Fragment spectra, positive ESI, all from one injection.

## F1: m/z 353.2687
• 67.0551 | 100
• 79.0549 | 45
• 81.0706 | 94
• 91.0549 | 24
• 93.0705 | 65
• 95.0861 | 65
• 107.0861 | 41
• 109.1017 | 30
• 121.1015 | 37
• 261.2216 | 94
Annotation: A weak lead: MG 18:3, C21H36O4, [M+H]+. Collision energy 27.5.
Peak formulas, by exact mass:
  261.2216 C18H29O+
  121.1015 C9H13+
  109.1017 C8H13+
  107.0861 C8H11+
  95.0861 C7H11+
  93.0705 C7H9+
  91.0549 C7H7+
  81.0706 C6H9+
  79.0549 C6H7+
  67.0551 C5H7+

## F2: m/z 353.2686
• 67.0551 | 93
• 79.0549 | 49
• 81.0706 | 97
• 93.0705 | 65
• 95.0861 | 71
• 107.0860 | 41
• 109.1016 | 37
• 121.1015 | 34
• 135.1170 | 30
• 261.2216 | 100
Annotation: A weak lead: MG 18:3, C21H36O4, [M+H]+. Collision energy 27.5.
Peak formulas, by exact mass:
  261.2216 C18H29O+
  135.1170 C10H15+
  121.1015 C9H13+
  109.1016 C8H13+
  107.0860 C8H11+
  95.0861 C7H11+
  93.0705 C7H9+
  81.0706 C6H9+
  79.0549 C6H7+
  67.0551 C5H7+

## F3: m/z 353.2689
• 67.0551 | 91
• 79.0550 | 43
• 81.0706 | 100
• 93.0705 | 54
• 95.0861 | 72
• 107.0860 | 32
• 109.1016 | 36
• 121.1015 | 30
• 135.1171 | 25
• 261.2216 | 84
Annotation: A weak lead: MG 18:3, C21H36O4, [M+H]+. Collision energy 27.5.
Peak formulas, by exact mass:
  261.2216 C18H29O+
  135.1171 C10H15+
  121.1015 C9H13+
  109.1016 C8H13+
  107.0860 C8H11+
  95.0861 C7H11+
  93.0705 C7H9+
  81.0706 C6H9+
  79.0550 C6H7+
  67.0551 C5H7+

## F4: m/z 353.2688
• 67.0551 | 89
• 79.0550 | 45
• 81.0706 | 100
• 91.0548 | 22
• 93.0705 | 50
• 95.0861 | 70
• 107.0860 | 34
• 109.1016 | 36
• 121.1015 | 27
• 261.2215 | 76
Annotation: A weak lead: MG 18:3, C21H36O4, [M+H]+. Collision energy 27.5.
Peak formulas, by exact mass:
  261.2215 C18H29O+
  121.1015 C9H13+
  109.1016 C8H13+
  107.0860 C8H11+
  95.0861 C7H11+
  93.0705 C7H9+
  91.0548 C7H7+
  81.0706 C6H9+
  79.0550 C6H7+
  67.0551 C5H7+

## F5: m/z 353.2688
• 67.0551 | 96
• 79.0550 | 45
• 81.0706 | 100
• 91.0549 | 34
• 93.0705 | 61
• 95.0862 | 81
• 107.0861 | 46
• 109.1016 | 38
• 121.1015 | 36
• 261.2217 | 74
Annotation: A weak lead: MG 18:3, C21H36O4, [M+H]+. Collision energy 27.5.
Peak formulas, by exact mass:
  261.2217 C18H29O+
  121.1015 C9H13+
  109.1016 C8H13+
  107.0861 C8H11+
  95.0862 C7H11+
  93.0705 C7H9+
  91.0549 C7H7+
  81.0706 C6H9+
  79.0550 C6H7+
  67.0551 C5H7+

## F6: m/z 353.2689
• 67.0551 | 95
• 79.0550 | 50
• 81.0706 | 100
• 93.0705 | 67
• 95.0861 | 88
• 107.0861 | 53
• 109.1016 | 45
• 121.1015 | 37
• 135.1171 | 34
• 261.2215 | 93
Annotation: A weak lead: MG 18:3, C21H36O4, [M+H]+. Collision energy 27.5.
Peak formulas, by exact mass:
  261.2215 C18H29O+
  135.1171 C10H15+
  121.1015 C9H13+
  109.1016 C8H13+
  107.0861 C8H11+
  95.0861 C7H11+
  93.0705 C7H9+
  81.0706 C6H9+
  79.0550 C6H7+
  67.0551 C5H7+

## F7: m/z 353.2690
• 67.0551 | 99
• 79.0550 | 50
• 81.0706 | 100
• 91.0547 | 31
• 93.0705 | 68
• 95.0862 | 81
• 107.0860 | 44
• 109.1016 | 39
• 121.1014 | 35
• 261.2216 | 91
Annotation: A weak lead: MG 18:3, C21H36O4, [M+H]+. Collision energy 27.5.
Peak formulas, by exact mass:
  261.2216 C18H29O+
  121.1014 C9H13+
  109.1016 C8H13+
  107.0860 C8H11+
  95.0862 C7H11+
  93.0705 C7H9+
  91.0547 C7H7+
  81.0706 C6H9+
  79.0550 C6H7+
  67.0551 C5H7+

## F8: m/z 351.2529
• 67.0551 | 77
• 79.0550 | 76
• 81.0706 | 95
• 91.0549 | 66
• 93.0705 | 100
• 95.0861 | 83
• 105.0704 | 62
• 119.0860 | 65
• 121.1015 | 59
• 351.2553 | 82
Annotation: A weak lead: MG 18:3;O, C21H36O5, [M+H-H2O]+. Collision energy 27.5.
Peak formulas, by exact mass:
  351.2553 precursor
  121.1015 C9H13+
  119.0860 C9H11+
  105.0704 C8H9+
  95.0861 C7H11+
  93.0705 C7H9+
  91.0549 C7H7+
  81.0706 C6H9+
  79.0550 C6H7+
  67.0551 C5H7+

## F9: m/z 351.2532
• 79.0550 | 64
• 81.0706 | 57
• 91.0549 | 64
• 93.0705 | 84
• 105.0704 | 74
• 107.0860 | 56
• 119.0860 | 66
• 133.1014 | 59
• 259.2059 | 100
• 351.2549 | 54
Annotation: A weak lead: MG 18:4, C21H34O4, [M+H]+. Collision energy 27.5.
Peak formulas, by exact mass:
  351.2549 precursor
  259.2059 C18H27O+
  133.1014 C10H13+
  119.0860 C9H11+
  107.0860 C8H11+
  105.0704 C8H9+
  93.0705 C7H9+
  91.0549 C7H7+
  81.0706 C6H9+
  79.0550 C6H7+

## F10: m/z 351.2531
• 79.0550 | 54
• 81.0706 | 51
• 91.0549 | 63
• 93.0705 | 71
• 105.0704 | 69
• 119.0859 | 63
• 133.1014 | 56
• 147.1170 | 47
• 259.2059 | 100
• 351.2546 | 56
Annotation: A weak lead: MG 18:4, C21H34O4, [M+H]+. Collision energy 27.5.
Peak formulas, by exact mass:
  351.2546 precursor
  259.2059 C18H27O+
  147.1170 C11H15+
  133.1014 C10H13+
  119.0859 C9H11+
  105.0704 C8H9+
  93.0705 C7H9+
  91.0549 C7H7+
  81.0706 C6H9+
  79.0550 C6H7+

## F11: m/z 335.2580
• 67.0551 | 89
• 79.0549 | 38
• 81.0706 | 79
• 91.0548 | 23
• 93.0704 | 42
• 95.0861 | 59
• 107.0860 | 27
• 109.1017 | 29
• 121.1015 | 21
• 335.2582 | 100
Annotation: A weak lead: MG 18:3, C21H36O4, [M+H-H2O]+. Collision energy 27.5.
Peak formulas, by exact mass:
  335.2582 precursor
  121.1015 C9H13+
  109.1017 C8H13+
  107.0860 C8H11+
  95.0861 C7H11+
  93.0704 C7H9+
  91.0548 C7H7+
  81.0706 C6H9+
  79.0549 C6H7+
  67.0551 C5H7+

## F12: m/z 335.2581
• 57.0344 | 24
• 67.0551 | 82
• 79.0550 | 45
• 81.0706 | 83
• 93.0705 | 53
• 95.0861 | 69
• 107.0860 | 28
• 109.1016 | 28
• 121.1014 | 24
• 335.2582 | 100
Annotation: A weak lead: MG 18:3, C21H36O4, [M+H-H2O]+. Collision energy 27.5.
Peak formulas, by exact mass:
  335.2582 precursor
  121.1014 C9H13+
  109.1016 C8H13+
  107.0860 C8H11+
  95.0861 C7H11+
  93.0705 C7H9+
  81.0706 C6H9+
  79.0550 C6H7+
  67.0551 C5H7+
  57.0344 C3H5O+

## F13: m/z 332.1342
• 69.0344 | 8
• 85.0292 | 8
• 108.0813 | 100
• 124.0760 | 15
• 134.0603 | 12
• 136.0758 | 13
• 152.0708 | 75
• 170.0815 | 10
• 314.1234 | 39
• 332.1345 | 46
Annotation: [M+H]+ of C14H21NO8; a weak lead is Pyridoxine + O-Hex, Cc1ncc(COC2OC(CO)C(O)C(O)C2O)c(CO)c1O or something close to it. Collision energy 27.5.
Peak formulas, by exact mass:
  332.1345 precursor
  314.1234 C14H20NO7+
  170.0815 C8H12NO3+
  152.0708 C8H10NO2+
  136.0758 C8H10NO+
  134.0603 C8H8NO+
  124.0760 C7H10NO+
  108.0813 C7H10N+
  85.0292 C4H5O2+
  69.0344 C4H5O+
Possible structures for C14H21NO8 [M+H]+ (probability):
  Pyridoxine + O-Hex, Cc1ncc(COC2OC(CO)C(O)C(O)C2O)c(CO)c1O 0.24
  Cc1ncc(COCC2OC(O)C(O)C(O)C2O)c(CO)c1O 0.06
  Cc1ncc(COC2(CO)OC(CO)C(O)C2O)c(CO)c1O 0.04
  none of these 0.66

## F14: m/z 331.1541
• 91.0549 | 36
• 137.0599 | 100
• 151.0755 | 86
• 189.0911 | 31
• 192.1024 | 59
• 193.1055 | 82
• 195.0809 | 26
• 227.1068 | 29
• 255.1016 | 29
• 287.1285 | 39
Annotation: C19H23O5+; most likely C19H22O5 as [M+H]+. No structure assigned. Collision energy 27.5.
Peak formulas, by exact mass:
  287.1285 C17H19O4+
  255.1016 C16H15O3+
  227.1068 C15H15O2+
  195.0809 C14H11O+
  189.0911 C12H13O2+
  151.0755 C9H11O2+
  137.0599 C8H9O2+
  91.0549 C7H7+

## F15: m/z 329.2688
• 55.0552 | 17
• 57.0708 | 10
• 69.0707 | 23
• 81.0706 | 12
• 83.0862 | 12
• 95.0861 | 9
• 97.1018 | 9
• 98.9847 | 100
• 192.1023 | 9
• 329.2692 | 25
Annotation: Composition C19H37O4+; not identified further. Much of the strong signal is not assigned to this ion. Collision energy 27.5.

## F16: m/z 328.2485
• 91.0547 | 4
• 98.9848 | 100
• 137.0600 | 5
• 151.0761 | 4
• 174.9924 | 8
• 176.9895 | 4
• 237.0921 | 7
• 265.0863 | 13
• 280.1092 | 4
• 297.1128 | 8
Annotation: Ion formula probably C18H34NO4+. The call may need more than this one scan. Much of the strong signal is not assigned to this ion. Collision energy 27.5.

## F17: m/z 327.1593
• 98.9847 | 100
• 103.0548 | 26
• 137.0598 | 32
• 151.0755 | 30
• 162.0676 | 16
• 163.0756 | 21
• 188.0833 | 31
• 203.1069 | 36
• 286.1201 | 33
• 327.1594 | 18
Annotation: Composition C20H23O4+; not identified further. Collision energy 27.5.
Peak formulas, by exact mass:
  327.1594 precursor
  286.1201 C17H18O4+•
  203.1069 C13H15O2+
  188.0833 C12H12O2+•
  163.0756 C10H11O2+
  162.0676 C10H10O2+•
  151.0755 C9H11O2+
  137.0598 C8H9O2+
  103.0548 C8H7+

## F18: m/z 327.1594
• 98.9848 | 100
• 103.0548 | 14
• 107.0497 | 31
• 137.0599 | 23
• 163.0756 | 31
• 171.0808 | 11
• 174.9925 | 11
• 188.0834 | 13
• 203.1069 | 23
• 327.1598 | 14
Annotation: Composition C20H23O4+; not identified further. Class: Dibenzylbutane lignans. Collision energy 27.5.
Peak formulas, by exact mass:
  327.1598 precursor
  203.1069 C13H15O2+
  188.0834 C12H12O2+•
  171.0808 C12H11O+
  163.0756 C10H11O2+
  137.0599 C8H9O2+
  107.0497 C7H7O+
  103.0548 C8H7+

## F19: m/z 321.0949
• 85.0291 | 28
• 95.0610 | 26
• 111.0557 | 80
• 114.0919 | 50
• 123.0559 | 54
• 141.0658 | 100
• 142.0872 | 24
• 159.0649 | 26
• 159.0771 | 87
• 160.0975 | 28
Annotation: By mass alone: 160.0975 C7H14NO3+, 159.0771 C6H11N2O3+, 141.0658 C6H9N2O2+, 123.0559 C6H7N2O+, 114.0919 C6H12NO+, 111.0557 C5H7N2O+, 95.0610 C5H7N2+. Collision energy 27.5.

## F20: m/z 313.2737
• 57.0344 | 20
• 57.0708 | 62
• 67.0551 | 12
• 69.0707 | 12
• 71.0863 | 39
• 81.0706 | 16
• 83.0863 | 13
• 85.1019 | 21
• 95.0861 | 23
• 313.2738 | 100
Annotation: Probably MG 16:0, C19H38O4, as [M+H-H2O]+. Collision energy 27.5.
Peak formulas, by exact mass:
  313.2738 precursor
  95.0861 C7H11+
  85.1019 C6H13+
  83.0863 C6H11+
  81.0706 C6H9+
  71.0863 C5H11+
  69.0707 C5H9+
  67.0551 C5H7+
  57.0708 C4H9+
  57.0344 C3H5O+

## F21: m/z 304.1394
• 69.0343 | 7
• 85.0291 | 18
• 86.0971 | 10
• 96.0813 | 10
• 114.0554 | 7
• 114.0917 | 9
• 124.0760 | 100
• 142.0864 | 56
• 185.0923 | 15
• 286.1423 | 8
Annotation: C13H22NO7+; most likely C13H21NO7 as [M+H]+. No structure assigned. Collision energy 27.5.
Peak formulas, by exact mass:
  142.0864 C7H12NO2+
  124.0760 C7H10NO+
  114.0917 C6H12NO+
  114.0554 C5H8NO2+
  96.0813 C6H10N+
  86.0971 C5H12N+
  85.0291 C4H5O2+
  69.0343 C4H5O+

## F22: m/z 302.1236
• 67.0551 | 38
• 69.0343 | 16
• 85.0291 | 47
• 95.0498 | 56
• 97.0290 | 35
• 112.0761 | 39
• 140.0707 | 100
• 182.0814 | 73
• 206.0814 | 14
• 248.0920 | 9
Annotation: C13H20NO7+; most likely C13H19NO7 as [M+H]+. No structure assigned. Collision energy 27.5.
Peak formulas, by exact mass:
  248.0920 C13H14NO4+
  206.0814 C11H12NO3+
  182.0814 C9H12NO3+
  140.0707 C7H10NO2+
  112.0761 C6H10NO+
  97.0290 C5H5O2+
  95.0498 C6H7O+
  85.0291 C4H5O2+
  69.0343 C4H5O+
  67.0551 C5H7+
Possible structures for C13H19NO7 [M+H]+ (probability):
  CCC1=C(C)C(=O)N(C2OC(CO)C(O)C(O)C2O)C1=O 0.39
  none of these 0.61

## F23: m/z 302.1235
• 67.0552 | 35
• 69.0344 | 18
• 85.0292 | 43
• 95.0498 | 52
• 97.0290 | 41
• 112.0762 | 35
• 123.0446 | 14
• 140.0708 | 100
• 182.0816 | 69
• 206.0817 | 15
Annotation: C13H20NO7+; most likely C13H19NO7 as [M+H]+. No structure assigned. Collision energy 27.5.
Peak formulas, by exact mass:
  206.0817 C11H12NO3+
  182.0816 C9H12NO3+
  140.0708 C7H10NO2+
  123.0446 C7H7O2+
  112.0762 C6H10NO+
  97.0290 C5H5O2+
  95.0498 C6H7O+
  85.0292 C4H5O2+
  69.0344 C4H5O+
  67.0552 C5H7+
Possible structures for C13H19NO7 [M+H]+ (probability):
  CCC1=C(C)C(=O)N(C2OC(CO)C(O)C(O)C2O)C1=O 0.39
  none of these 0.61

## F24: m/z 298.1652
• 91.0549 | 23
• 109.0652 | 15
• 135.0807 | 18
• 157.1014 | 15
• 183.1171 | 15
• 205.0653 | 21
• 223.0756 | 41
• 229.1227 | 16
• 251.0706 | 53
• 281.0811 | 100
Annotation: By mass alone: 135.0807 C9H11O+, 109.0652 C7H9O+, 91.0549 C7H7+. Often a marker: 91.0549 (benzyl or tropylium); isomers are possible. Collision energy 27.5.

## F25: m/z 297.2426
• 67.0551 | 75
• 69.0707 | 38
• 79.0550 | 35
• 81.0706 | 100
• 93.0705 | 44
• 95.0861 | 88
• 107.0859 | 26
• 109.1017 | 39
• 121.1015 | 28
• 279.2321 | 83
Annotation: A weak lead: FA 18:1;O2, C18H34O4, [M+H-H2O]+. Collision energy 27.5.
Peak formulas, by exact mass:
  279.2321 C18H31O2+
  121.1015 C9H13+
  109.1017 C8H13+
  107.0859 C8H11+
  95.0861 C7H11+
  93.0705 C7H9+
  81.0706 C6H9+
  79.0550 C6H7+
  69.0707 C5H9+
  67.0551 C5H7+

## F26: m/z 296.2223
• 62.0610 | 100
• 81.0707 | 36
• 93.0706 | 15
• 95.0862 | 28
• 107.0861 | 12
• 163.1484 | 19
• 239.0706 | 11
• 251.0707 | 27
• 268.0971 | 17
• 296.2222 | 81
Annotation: Ion formula probably C17H30NO3+. Collision energy 27.5.
Peak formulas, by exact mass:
  296.2222 precursor
  163.1484 C12H19+
  107.0861 C8H11+
  95.0862 C7H11+
  93.0706 C7H9+
  81.0707 C6H9+
  62.0610 C2H8NO+

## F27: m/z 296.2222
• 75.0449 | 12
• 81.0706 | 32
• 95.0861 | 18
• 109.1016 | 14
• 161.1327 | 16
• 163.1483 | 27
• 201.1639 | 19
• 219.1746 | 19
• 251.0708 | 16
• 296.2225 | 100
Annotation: Ion formula probably C17H30NO3+. Collision energy 27.5.
Peak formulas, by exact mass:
  296.2225 precursor
  219.1746 C15H23O+
  201.1639 C15H21+
  163.1483 C12H19+
  161.1327 C12H17+
  109.1016 C8H13+
  95.0861 C7H11+
  81.0706 C6H9+
  75.0449 C3H7O2+

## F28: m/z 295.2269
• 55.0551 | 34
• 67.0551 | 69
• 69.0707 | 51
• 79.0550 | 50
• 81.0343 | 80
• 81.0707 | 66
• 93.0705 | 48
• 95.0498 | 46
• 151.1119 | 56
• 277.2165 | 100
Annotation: A weak lead: FA 18:3;O, C18H30O3, [M+H]+. Collision energy 27.5.
Peak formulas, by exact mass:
  277.2165 C18H29O2+
  151.1119 C10H15O+
  95.0498 C6H7O+
  93.0705 C7H9+
  81.0707 C6H9+
  81.0343 C5H5O+
  79.0550 C6H7+
  69.0707 C5H9+
  67.0551 C5H7+
  55.0551 C4H7+

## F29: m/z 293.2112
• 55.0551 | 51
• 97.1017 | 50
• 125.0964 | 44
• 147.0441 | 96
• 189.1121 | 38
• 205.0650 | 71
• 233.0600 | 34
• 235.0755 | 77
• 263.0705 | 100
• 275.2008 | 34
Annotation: Composition C18H29O3+; not identified further. Collision energy 27.5.
Peak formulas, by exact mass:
  275.2008 C18H27O2+
  147.0441 C9H7O2+
  125.0964 C8H13O+
  97.1017 C7H13+
  55.0551 C4H7+

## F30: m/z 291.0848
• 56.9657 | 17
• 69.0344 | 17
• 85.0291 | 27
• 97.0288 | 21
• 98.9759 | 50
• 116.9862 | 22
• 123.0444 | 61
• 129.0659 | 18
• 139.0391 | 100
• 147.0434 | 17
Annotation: By mass alone: 139.0391 C7H7O3+, 129.0659 C5H9N2O2+, 123.0444 C7H7O2+, 97.0288 C5H5O2+. Collision energy 27.5.

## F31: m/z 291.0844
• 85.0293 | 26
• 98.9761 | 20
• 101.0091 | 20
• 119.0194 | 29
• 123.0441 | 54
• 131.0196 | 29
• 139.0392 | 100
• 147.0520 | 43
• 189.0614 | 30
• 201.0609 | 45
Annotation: By mass alone: 139.0392 C7H7O3+, 123.0441 C7H7O2+. Collision energy 27.5.

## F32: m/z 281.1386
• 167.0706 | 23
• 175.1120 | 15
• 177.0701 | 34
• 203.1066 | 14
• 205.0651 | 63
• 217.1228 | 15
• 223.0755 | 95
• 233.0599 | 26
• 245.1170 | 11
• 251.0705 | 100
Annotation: Precursor loses 2 H2O to 245.1170, CH2O2 + H2O to 217.1228. By mass alone: 167.0706 C9H11O3+. Collision energy 27.5.

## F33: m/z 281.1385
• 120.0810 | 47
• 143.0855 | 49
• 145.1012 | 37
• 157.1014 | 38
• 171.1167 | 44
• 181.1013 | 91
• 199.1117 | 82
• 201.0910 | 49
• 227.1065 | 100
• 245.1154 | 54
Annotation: Precursor loses 3 H2O to 227.1065. By mass alone: 157.1014 C12H13+, 145.1012 C11H13+, 143.0855 C11H11+, 120.0810 C8H10N+. Often a marker: 120.0810 (phenylalanine immonium); isomers are possible. Collision energy 27.5.

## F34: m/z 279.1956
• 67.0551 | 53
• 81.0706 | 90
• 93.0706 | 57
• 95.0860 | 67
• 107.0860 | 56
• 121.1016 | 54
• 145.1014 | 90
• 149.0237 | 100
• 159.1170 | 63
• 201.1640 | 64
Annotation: Composition C17H27O3+; not identified further. Collision energy 27.5.
Peak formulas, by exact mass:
  201.1640 C15H21+
  159.1170 C12H15+
  145.1014 C11H13+
  121.1016 C9H13+
  107.0860 C8H11+
  95.0860 C7H11+
  93.0706 C7H9+
  81.0706 C6H9+
  67.0551 C5H7+

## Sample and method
Study organism: Laurus nobilis
Mass spectrometer: Q Exactive
Project: Reference metabolome of Laurus nobilis, several tissues, redundant spectra removed
